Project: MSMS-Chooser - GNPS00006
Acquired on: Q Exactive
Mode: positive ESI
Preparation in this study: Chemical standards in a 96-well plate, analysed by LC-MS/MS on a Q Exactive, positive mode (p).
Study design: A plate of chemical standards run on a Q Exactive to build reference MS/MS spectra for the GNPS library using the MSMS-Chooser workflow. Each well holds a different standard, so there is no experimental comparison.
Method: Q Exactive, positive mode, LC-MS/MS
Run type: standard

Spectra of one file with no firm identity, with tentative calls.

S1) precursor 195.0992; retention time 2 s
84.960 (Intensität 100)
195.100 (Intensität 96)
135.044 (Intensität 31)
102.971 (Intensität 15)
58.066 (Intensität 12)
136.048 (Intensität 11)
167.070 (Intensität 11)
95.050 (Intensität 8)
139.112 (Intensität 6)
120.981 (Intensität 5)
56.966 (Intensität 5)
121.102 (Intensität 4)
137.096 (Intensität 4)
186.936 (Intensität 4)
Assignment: By mass alone: 139.112 C9H15O+.

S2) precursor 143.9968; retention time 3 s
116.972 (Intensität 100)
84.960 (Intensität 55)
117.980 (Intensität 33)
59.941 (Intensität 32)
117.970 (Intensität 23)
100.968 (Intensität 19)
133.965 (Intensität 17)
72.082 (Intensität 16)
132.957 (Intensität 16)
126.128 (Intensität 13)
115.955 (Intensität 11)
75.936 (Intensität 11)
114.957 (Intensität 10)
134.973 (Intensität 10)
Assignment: Likely inorganic or metal-containing ion.

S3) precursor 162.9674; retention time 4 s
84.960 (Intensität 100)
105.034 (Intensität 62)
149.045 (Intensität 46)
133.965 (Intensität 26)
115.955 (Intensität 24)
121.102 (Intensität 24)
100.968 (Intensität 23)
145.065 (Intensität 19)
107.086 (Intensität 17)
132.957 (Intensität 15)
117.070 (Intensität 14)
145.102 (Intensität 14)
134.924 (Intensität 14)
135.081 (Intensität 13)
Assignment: Likely inorganic or metal-containing ion.

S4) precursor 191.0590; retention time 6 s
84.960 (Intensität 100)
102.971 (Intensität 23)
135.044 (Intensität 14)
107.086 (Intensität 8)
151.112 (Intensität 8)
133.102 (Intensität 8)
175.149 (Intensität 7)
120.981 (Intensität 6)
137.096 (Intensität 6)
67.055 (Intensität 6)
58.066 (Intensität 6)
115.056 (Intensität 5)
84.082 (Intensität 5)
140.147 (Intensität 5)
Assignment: Unassigned.

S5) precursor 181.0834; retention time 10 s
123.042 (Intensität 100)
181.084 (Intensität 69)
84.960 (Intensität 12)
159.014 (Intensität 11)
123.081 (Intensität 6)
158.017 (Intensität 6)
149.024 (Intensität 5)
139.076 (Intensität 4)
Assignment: Best ion formula, uncertain: C8H14NaO3+.
Possible structures for C8H14O3 [M+Na]+ (probability): 1-hydroxypropyl 2-methylbut-2-enoate, CC=C(C)C(=O)OC(O)CC: 0.27 | 4-hydroxy-4-methylheptane-2,6-dione, CC(=O)CC(C)(O)CC(C)=O: 0.09 | 1-hydroxypropyl 3-methylbut-2-enoate, CCC(O)OC(=O)C=C(C)C: 0.07 | 6-hydroxy-6-methylheptane-2,4-dione, CC(=O)CC(=O)CC(C)(C)O: 0.06 | other: 0.51
Peaks: 123.042 C5H8NaO2+ | 123.081 C8H11O+ | 181.084 C8H14NaO3+ (precursor)

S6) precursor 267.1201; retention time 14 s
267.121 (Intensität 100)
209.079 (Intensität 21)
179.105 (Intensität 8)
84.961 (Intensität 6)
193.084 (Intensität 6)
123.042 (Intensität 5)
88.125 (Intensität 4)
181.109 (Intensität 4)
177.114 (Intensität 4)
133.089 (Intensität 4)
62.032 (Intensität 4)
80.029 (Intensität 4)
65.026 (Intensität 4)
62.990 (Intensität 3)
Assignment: Best ion formula, uncertain: C12H20NaO5+. This spectrum alone may not be enough to confirm it.
Peaks: 123.042 C5H8NaO2+ | 179.105 C9H16NaO2+ | 193.084 C9H14NaO3+ | 209.079 C9H14NaO4+ | 267.121 C12H20NaO5+ (precursor)

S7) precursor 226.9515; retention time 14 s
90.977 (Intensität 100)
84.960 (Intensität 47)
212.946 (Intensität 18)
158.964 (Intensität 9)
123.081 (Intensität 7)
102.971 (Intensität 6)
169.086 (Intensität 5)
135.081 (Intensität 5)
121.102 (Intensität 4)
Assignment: Likely inorganic or metal-containing ion.

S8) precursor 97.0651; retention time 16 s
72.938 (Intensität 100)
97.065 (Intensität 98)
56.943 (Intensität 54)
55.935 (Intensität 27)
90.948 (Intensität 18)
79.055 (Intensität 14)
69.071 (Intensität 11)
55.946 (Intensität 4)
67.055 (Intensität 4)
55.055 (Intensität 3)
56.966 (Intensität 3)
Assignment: Precursor loses H2O to 79.055, CO to 69.071.

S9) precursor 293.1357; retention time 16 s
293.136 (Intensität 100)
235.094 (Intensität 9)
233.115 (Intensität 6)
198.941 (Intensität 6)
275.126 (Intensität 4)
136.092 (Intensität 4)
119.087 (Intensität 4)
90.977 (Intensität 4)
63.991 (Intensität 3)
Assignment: Best ion formula, uncertain: C14H22NaO5+.
Peaks: 119.087 C9H11+ | 233.115 C12H18NaO3+ | 235.094 C11H16NaO4+ | 275.126 C14H20NaO4+ | 293.136 C14H22NaO5+ (precursor)
